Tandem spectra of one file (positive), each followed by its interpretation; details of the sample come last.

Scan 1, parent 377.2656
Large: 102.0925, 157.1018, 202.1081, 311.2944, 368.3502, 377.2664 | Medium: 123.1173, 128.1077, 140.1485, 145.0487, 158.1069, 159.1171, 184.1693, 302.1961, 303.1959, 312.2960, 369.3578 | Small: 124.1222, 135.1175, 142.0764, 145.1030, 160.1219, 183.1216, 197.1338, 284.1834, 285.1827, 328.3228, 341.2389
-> Ion formula probably C21H38NaO4+. Another ion of the same compound would help confirm this. Some main peaks are unassigned, so the spectrum may be mixed. tR 416 s.

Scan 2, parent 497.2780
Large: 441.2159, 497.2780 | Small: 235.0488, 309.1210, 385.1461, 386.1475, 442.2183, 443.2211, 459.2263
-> [M+H]+ of C24H40N4O5S; best candidate, uncertain: Cc1c(C)c(S(=O)(=O)NC(N)=NCCCC(N)C(=O)OC(C)(C)C)c(C)c2c1OC(C)(C)CC2. This scan alone may not settle the call. tR 420 s.
Peak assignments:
- 497.2780: precursor
- 441.2159: C20H33N4O5S+
- 309.1210: C13H17N4O5+
Chance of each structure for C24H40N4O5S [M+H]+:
- Cc1c(C)c(S(=O)(=O)NC(N)=NCCCC(N)C(=O)OC(C)(C)C)c(C)c2c1OC(C)(C)CC2 (54%)
- none of these (46%)

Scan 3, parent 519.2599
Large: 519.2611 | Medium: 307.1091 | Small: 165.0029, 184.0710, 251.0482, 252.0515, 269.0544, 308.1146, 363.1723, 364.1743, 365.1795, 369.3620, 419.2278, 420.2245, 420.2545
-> Ion formula probably C24H40N4NaO5S+. Another ion of the same compound would help confirm this. tR 421 s.

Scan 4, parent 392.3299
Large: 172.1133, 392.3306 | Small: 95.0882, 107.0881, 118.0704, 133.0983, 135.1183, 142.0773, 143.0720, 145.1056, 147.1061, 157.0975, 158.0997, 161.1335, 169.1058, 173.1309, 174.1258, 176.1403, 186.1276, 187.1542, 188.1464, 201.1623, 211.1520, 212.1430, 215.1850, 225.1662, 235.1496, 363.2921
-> By mass alone: 172.1133 C12H14N+, 161.1335 C12H17+, 135.1183 C10H15+. Ranked ion formulas (unconfirmed): C28H42N+ (37% of fragment height). tR 423 s.

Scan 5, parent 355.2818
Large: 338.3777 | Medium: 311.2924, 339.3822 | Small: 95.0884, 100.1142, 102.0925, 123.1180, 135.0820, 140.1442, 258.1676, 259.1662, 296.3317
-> Ion formula probably C21H39O4+. This scan alone may not settle the call. Some main peaks are unassigned, so the spectrum may be mixed. tR 425 s.

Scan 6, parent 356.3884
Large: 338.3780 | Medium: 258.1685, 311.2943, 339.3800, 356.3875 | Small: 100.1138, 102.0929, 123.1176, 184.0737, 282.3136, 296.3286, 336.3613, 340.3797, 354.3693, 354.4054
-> Ion C23H50NO+, likely [M+H]+ of C23H49NO; structure open. This scan alone may not settle the call. tR 426 s.
Peak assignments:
- 356.3875: precursor
- 338.3780: C23H48N+
Chance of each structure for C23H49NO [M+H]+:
- 1-(icosylamino)propan-2-ol, CCCCCCCCCCCCCCCCCCCCNCC(C)O (12%)
- 1-aminotricosan-2-ol, CCCCCCCCCCCCCCCCCCCCCC(O)CN (3%)
- none of these (85%)

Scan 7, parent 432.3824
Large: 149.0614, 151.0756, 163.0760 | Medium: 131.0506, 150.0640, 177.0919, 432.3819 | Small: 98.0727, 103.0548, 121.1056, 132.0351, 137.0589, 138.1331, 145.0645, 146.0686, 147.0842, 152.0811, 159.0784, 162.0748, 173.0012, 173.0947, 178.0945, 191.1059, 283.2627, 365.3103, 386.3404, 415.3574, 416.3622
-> Ion formula probably C28H50NO2+. Likely class: Carboxylic acids and derivatives. tR 427 s.
Peak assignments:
- 432.3819: precursor
- 415.3574: C28H47O2+
- 177.0919: C11H13O2+
- 163.0760: C10H11O2+
- 151.0756: C9H11O2+
- 145.0645: C10H9O+
- 131.0506: C9H7O+
- 103.0548: C8H7+

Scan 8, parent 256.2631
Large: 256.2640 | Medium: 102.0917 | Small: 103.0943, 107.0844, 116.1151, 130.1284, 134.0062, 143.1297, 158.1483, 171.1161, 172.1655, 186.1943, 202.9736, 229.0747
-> Ion formula probably C16H34NO+. tR 431 s.

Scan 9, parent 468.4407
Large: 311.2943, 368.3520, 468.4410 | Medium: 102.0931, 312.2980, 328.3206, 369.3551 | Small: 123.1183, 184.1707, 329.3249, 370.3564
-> Tentatively CCCCCCCCCCCCCCCCCC(=O)OCCN1C(C)(C)CC(O)CC1(C)C or a related isomer (C29H57NO3, [M+H]+). Likely class: Fatty Acyls. tR 434 s.
Peak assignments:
- 468.4410: precursor
- 368.3520: C23H46NO2+
- 328.3206: C20H42NO2+
- 311.2943: C20H39O2+
Chance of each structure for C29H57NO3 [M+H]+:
- CCCCCCCCCCCCCCCCCC(=O)OCCN1C(C)(C)CC(O)CC1(C)C (63%)
- none of these (37%)

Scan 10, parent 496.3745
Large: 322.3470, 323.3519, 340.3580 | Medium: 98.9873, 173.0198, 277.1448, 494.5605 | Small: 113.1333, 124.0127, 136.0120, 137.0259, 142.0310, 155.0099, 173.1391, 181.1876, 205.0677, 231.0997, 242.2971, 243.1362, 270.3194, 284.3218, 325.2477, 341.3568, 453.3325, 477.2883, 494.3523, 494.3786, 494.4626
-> Ion formula probably C25H55NO6P+. tR 435 s.
Peak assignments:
- 453.3325: C23H50O6P+
- 340.3580: C22H46NO+
- 322.3470: C22H44N+
- 243.1362: C9H24O5P+
- 231.0997: C7H20O6P+
- 155.0099: C3H8O5P+
- 113.1333: C8H17+

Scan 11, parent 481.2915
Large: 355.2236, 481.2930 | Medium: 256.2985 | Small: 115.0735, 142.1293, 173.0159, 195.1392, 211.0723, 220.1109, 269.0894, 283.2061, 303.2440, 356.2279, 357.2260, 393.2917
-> Ion C28H42NaO5+, likely [M+Na]+ of C28H42O5; structure open. tR 438 s.
Peak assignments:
- 481.2930: precursor
- 355.2236: C21H32NaO3+
- 211.0723: C12H12NaO2+
- 195.1392: C12H19O2+
Chance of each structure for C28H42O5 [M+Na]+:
- Chaxine B, CC(C)C(C)C=CC(C)C1CCC2C(=CC(=O)OC3(C)CCC(O)CC3=O)C(=O)CCC21C (30%)
- CC(C)C(C)C=CC(C)C1CCC2C(=CC(=O)OC3CCC(C)(O)C(=O)C3)C(=O)CCC21C (3%)
- none of these (67%)

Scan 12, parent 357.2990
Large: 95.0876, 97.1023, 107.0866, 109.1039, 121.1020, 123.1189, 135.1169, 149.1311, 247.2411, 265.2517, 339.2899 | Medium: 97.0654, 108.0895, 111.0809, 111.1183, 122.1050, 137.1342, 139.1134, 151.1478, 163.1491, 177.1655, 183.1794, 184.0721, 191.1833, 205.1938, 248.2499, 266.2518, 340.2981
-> Ion formula C21H41O4+; adduct and structure open. tR 440 s.
Peak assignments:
- 339.2899: C21H39O3+
- 265.2517: C18H33O+
- 177.1655: C13H21+
- 163.1491: C12H19+
- 151.1478: C11H19+
- 135.1169: C10H15+
- 121.1020: C9H13+
- 111.1183: C8H15+
- 111.0809: C7H11O+
- 107.0866: C8H11+
- 97.1023: C7H13+
- 97.0654: C6H9O+

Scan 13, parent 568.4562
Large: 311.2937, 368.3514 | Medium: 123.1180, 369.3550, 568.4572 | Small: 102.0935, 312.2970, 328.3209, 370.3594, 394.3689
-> Ion C33H62NO6+, likely [M+H]+ of C33H61NO6; structure open. tR 441 s.
Peak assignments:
- 568.4572: precursor
- 394.3689: C25H48NO2+
- 368.3514: C23H46NO2+
- 311.2937: C20H39O2+
- 123.1180: C9H15+
Chance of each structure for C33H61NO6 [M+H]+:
- CCCCCCCCCCCCCCCCCC(=O)OCCN1C(C)(C)CC(OC(=O)CCC(=O)O)CC1(C)C (in silico) (21%)
- none of these (79%)

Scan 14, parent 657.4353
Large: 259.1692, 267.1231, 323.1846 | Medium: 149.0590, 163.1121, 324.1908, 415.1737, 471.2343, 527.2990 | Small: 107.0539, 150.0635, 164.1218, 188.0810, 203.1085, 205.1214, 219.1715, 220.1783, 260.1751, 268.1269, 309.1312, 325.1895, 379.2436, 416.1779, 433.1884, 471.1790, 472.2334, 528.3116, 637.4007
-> [M+H]+ of C39H60O8; best candidate, uncertain: CC(C)(C)c1cc(CCC(=O)OCC(CO)(CO)COC(=O)CCc2cc(C(C)(C)C)c(O)c(C(C)(C)C)c2)cc(C(C)(C)C)c1O. Likely class: Benzene and substituted derivatives. tR 447 s.
Peak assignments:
- 527.2990: C31H43O7+
- 433.1884: C23H29O8+
- 323.1846: C18H27O5+
- 267.1231: C14H19O5+
- 259.1692: C17H23O2+
- 203.1085: C13H15O2+
- 163.1121: C11H15O+
Chance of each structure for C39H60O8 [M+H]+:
- CC(C)(C)c1cc(CCC(=O)OCC(CO)(CO)COC(=O)CCc2cc(C(C)(C)C)c(O)c(C(C)(C)C)c2)cc(C(C)(C)C)c1O (62%)
- CC(C)(C)c1cc(CCC(=O)OCC(C)(COC(=O)CCc2cc(C(C)(C)C)c(O)c(C(C)(C)C)c2)C(O)O)cc(C(C)(C)C)c1O (7%)
- none of these (31%)

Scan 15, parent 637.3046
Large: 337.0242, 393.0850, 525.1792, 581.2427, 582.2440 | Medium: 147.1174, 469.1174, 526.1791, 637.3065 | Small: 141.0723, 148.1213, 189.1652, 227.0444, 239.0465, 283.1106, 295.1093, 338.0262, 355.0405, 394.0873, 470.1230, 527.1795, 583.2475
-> Ion formula probably C33H51O8P2+. tR 453 s.
Peak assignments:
- 637.3065: precursor
- 581.2427: C29H43O8P2+
- 525.1792: C25H35O8P2+
- 469.1174: C21H27O8P2+
- 393.0850: C15H23O8P2+
- 337.0242: C11H15O8P2+
- 147.1174: C11H15+
Chance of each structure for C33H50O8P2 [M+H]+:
- CC(C)(C)c1ccc(OP2(=O)OCC3(CO2)COP(=O)(Oc2ccc(C(C)(C)C)cc2C(C)(C)C)OC3)c(C(C)(C)C)c1 (47%)
- none of these (53%)

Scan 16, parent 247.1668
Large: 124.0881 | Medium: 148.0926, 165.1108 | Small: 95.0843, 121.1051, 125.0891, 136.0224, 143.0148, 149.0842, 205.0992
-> Ion formula probably C12H19N6+. The call may need more than this one scan. tR 458 s.
Peak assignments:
- 124.0881: C6H10N3+

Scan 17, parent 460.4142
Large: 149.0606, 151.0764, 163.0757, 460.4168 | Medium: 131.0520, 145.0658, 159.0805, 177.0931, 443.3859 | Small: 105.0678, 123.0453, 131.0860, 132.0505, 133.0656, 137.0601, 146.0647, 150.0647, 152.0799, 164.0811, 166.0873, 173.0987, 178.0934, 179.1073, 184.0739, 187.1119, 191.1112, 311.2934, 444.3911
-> Ion formula probably C30H54NO2+. tR 463 s.
Peak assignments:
- 460.4168: precursor
- 163.0757: C10H11O2+
- 159.0805: C11H11O+
- 151.0764: C9H11O2+
- 149.0606: C9H9O2+
- 145.0658: C10H9O+
- 137.0601: C8H9O2+
- 123.0453: C7H7O2+

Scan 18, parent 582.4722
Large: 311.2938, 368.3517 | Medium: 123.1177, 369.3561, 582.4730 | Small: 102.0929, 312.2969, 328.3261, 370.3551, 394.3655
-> Ion formula C34H64NO6+; adduct and structure open. This scan alone may not settle the call. tR 467 s.
Peak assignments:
- 582.4730: precursor
- 368.3517: C23H46NO2+
- 311.2938: C20H39O2+
- 123.1177: C9H15+

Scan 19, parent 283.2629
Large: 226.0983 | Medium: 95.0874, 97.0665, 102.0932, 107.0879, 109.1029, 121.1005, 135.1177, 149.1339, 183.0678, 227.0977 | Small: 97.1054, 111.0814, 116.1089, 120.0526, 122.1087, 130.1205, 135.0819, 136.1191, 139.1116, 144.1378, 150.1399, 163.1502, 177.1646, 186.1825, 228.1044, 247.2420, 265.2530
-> Ion formula probably C18H35O2+. Some main peaks are unassigned, so the spectrum may be mixed. tR 468 s.

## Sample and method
Organism or sample type: Trachymyrmex septentrionalis
MS platform: maXis
Method: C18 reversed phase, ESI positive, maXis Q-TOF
Extract: dichloromethane:methanol 2:1
Material: ants
Title: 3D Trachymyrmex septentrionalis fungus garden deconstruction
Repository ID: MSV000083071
